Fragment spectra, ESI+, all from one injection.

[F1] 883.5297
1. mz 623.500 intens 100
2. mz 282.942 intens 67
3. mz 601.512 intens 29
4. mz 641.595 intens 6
Likely the lipid PI 38:6 (C47H79O13P, [M+H]+). Retention time: 15.9 min.

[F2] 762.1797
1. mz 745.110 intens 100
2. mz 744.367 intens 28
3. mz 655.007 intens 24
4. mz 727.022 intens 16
Reads as siloxane background ion. A better scan would help confirm this. Retention time: 14.9 min.

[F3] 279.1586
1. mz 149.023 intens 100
Ion C16H23O4+, likely [M+H]+ of C16H22O4; structure open. Class: Benzene and substituted derivatives. Retention time: 15.1 min.
Possible structures for C16H22O4 [M+H]+ (probability): Dibutyl phthalate, CCCCOC(=O)c1ccccc1C(=O)OCCCC, p=0.30; Diisobutyl phthalate, CC(C)COC(=O)c1ccccc1C(=O)OCC(C)C, p=0.11; MEHP, CCCCC(CC)COC(=O)c1ccccc1C(=O)O, p=0.07; Octyl hydrogen phthalate, CCCCCCCCOC(=O)c1ccccc1C(=O)O, p=0.05; not listed, p=0.47

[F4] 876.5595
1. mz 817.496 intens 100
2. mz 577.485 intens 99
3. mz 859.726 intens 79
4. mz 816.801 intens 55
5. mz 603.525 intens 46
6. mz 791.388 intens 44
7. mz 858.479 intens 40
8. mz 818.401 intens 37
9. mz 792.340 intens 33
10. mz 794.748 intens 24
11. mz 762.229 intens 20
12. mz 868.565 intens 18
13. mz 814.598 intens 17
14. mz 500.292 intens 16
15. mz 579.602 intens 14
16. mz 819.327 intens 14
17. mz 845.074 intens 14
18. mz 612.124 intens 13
Ion formula probably C45H83NO13P+. A better scan would help confirm this. Much of the strong signal is not assigned to this ion. Retention time: 15.1 min.

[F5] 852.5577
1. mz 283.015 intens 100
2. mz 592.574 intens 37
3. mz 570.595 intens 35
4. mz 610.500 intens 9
Ion formula probably C48H79NNaO10+. This ion alone may not settle the call. Retention time: 15.7 min.

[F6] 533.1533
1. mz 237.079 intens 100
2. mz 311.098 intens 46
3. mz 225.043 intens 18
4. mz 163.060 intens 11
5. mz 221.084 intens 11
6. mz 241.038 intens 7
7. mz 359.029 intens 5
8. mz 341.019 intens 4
Formula candidates: C20H29N4O11S+ 0.38. Retention time: 14.5 min.

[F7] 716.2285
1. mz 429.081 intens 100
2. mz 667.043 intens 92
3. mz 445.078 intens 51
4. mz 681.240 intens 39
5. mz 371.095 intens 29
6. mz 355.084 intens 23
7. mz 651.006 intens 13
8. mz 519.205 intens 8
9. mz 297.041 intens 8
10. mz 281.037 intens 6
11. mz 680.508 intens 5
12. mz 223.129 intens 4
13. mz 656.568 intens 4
Reads as siloxane background ion. A better scan would help confirm this. Retention time: 15.2 min.

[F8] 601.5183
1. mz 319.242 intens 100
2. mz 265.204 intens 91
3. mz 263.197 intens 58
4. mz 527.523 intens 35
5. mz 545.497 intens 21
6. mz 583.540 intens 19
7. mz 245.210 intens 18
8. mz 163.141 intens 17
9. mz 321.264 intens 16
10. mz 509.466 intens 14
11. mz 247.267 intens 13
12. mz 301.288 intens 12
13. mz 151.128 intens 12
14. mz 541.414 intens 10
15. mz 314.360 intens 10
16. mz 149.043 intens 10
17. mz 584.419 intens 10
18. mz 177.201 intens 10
Ion formula probably C39H69O4+. A better scan would help confirm this. Retention time: 15.7 min.

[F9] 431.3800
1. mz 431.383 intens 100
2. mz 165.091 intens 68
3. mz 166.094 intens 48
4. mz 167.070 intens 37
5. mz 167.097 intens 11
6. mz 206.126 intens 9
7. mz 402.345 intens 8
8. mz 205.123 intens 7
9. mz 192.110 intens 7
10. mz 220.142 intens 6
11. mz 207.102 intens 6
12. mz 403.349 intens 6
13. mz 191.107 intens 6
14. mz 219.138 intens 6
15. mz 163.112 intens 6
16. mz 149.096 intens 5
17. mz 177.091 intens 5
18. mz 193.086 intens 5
By mass alone: 163.112 C11H15O+, 149.096 C10H13O+. Retention time: 16.0 min.

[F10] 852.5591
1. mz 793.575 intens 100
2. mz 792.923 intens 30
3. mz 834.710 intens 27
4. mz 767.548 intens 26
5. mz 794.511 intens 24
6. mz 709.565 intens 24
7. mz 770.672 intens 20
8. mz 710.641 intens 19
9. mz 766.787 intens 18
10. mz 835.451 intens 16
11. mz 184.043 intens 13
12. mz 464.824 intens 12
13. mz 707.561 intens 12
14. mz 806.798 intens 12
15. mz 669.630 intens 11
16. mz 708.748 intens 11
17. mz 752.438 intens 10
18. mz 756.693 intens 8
Ion formula probably C43H83NO13P+. This ion alone may not settle the call. Much of the strong signal is not assigned to this ion. Retention time: 15.3 min.

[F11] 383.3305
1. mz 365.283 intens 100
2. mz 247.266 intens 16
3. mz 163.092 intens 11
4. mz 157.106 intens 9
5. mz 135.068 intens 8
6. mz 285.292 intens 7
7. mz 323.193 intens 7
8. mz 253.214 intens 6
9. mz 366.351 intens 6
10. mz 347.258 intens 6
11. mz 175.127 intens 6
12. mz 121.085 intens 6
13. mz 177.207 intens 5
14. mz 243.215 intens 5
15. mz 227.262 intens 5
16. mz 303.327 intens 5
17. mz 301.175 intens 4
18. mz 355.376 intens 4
Ion formula probably C27H43O+. A better scan would help confirm this. Retention time: 14.8 min.

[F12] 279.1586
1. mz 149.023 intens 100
Ion C16H23O4+, likely [M+H]+ of C16H22O4; structure open. Class: Benzene and substituted derivatives. Retention time: 15.6 min.
Possible structures for C16H22O4 [M+H]+ (probability): Dibutyl phthalate, CCCCOC(=O)c1ccccc1C(=O)OCCCC, p=0.29; Diisobutyl phthalate, CC(C)COC(=O)c1ccccc1C(=O)OCC(C)C, p=0.07; Octyl hydrogen phthalate, CCCCCCCCOC(=O)c1ccccc1C(=O)O, p=0.06; not listed, p=0.58

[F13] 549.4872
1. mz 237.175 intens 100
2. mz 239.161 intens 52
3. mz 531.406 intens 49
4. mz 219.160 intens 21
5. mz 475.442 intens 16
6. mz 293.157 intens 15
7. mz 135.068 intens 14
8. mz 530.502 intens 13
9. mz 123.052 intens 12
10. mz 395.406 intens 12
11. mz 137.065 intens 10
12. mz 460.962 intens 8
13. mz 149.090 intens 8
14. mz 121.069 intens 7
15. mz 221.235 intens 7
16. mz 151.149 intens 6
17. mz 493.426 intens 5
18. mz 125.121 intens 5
The ion is C35H65O4+. A better scan would help confirm this. Retention time: 14.8 min.

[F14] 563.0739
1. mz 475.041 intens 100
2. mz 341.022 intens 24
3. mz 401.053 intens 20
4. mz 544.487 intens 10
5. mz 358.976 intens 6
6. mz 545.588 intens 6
Reads as siloxane background ion. A better scan would help confirm this. Retention time: 14.3 min.

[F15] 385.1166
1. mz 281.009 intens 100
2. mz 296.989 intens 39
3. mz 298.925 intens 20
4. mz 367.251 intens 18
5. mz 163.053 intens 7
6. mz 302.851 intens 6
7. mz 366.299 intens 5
Reads as siloxane background ion. A better scan would help confirm this. Retention time: 15.4 min.

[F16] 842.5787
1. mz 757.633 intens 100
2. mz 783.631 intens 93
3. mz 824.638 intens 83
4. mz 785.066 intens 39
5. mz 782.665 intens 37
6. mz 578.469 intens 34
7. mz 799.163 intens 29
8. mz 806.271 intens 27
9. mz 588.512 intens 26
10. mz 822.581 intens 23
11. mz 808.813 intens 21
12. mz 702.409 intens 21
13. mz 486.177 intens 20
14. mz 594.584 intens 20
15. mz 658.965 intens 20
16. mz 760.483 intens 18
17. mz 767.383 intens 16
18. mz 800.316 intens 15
Ion formula probably C50H76N5O6+. This ion alone may not settle the call. Much of the strong signal is not assigned to this ion. Retention time: 14.4 min.

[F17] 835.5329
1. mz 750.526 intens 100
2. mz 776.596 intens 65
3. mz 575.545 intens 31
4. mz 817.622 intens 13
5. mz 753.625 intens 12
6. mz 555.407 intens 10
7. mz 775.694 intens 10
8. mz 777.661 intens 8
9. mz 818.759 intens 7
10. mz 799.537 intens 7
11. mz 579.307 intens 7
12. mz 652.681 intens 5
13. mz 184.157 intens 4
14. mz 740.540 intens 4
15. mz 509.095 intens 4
Ion formula probably C43H80O13P+. This ion alone may not settle the call. Retention time: 15.4 min.

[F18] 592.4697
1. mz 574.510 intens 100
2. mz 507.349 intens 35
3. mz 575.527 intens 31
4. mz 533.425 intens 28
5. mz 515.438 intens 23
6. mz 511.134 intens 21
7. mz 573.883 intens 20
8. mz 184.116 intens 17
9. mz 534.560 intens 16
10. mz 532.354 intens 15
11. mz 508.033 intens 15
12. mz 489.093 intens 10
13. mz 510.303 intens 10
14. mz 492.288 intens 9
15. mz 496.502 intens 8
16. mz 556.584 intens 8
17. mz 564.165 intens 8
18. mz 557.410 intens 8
The ion is C32H67NO6P+. A better scan would help confirm this. Much of the strong signal is not assigned to this ion. Retention time: 14.7 min.

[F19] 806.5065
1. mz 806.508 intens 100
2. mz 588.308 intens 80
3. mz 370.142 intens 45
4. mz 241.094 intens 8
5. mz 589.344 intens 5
Ion C48H69N3NaO6+, likely [M+Na]+ of C48H69N3O6; structure open. Class: Benzene and substituted derivatives. A better scan would help confirm this. Retention time: 14.5 min.
Possible structures for C48H69N3O6 [M+Na]+ (probability): Irganox 3114, CC(C)(C)c1cc(Cn2c(=O)n(Cc3cc(C(C)(C)C)c(O)c(C(C)(C)C)c3)c(=O)n(Cc3cc(C(C)(C)C)c(O)c(C(C)(C)C)c3)c2=O)cc(C(C)(C)C)c1O, p=0.30; not listed, p=0.70

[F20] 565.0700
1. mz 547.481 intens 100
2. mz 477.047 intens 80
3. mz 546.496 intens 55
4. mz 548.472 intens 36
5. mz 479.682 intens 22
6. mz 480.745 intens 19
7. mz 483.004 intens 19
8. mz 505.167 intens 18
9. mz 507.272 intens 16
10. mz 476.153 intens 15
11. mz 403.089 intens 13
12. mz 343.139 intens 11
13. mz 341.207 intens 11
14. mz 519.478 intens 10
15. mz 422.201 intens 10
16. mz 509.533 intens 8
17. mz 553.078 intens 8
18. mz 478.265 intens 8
Reads as siloxane background ion. A better scan would help confirm this. Retention time: 14.4 min.

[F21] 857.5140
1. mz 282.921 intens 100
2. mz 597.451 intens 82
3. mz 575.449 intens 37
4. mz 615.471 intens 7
Ion formula probably C43H79NaO13P+. A better scan would help confirm this. Retention time: 15.3 min.

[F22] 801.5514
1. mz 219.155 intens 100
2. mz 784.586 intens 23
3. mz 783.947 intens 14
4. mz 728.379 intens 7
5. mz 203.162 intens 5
Ion formula probably C48H73N4O6+. A better scan would help confirm this. Much of the strong signal is not assigned to this ion. Retention time: 14.6 min.

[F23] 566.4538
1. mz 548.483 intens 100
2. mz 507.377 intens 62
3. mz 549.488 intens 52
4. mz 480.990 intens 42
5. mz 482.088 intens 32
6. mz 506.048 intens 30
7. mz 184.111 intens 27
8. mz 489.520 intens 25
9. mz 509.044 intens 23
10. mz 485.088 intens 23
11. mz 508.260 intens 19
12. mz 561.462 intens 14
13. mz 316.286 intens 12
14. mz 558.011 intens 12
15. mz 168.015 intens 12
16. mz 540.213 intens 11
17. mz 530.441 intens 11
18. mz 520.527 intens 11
The ion is C30H65NO6P+. A better scan would help confirm this. Retention time: 14.8 min.

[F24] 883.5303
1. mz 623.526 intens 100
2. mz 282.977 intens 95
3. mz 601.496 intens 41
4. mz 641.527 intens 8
Likely the lipid PI 38:6 (C47H79O13P, [M+H]+). A better scan would help confirm this. Retention time: 15.6 min.

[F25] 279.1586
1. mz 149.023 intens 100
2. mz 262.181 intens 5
Ion C16H23O4+, likely [M+H]+ of C16H22O4; structure open. Class: Benzene and substituted derivatives. Retention time: 14.6 min.
Possible structures for C16H22O4 [M+H]+ (probability): Dibutyl phthalate, CCCCOC(=O)c1ccccc1C(=O)OCCCC, p=0.30; Diisobutyl phthalate, CC(C)COC(=O)c1ccccc1C(=O)OCC(C)C, p=0.11; MEHP, CCCCC(CC)COC(=O)c1ccccc1C(=O)O, p=0.07; Octyl hydrogen phthalate, CCCCCCCCOC(=O)c1ccccc1C(=O)O, p=0.05; not listed, p=0.47

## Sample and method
Acquired on: LTQ Velos ETD
Preparation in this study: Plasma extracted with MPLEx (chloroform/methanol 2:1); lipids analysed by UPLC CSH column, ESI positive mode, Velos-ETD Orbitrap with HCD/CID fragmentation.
Run type: pooled QC
Method: LC-MS/MS lipidomics, positive mode
Data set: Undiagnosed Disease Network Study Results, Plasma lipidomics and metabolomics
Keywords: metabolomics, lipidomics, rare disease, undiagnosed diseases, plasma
